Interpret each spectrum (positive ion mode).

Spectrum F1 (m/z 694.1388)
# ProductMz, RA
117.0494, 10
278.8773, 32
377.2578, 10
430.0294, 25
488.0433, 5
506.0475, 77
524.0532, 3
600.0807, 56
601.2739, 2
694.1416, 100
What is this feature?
Best ion formula, uncertain: C36H31N3O6P3+. This scan alone may not settle the call. RT 18.8 min.

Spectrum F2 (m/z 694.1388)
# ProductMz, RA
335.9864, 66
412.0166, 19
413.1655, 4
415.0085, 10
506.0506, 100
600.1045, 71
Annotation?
Best ion formula, uncertain: C36H31N3O6P3+. This scan alone may not settle the call. RT 19.0 min.

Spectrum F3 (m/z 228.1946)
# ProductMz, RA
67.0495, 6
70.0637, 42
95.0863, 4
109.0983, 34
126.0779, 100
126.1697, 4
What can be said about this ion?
Best ion formula, uncertain: C13H26NO2+. The call may need more than this one scan. Some main peaks are unassigned, so the spectrum may be mixed. RT 18.5 min.

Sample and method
Instrument: 6530A Q-TOF LC/MS
Preparation in this study: Standards analysed by LC-MS/MS on an Agilent 6530A Q-TOF with collision energies of 10, 20 and 30 eV.
Study design: MS2 spectra of purified schizokinen and its analogues (schizokinen, schizokinen A, N-deoxy-schizokinen, N-deoxy-schizokinen A) were acquired at three collision energies for molecular networking. The runs are standards named by precursor m/z.
Sample metadata: run type: standard
Dataset: Schizokinen and its analogues - MS2 - molecular networking
Accession: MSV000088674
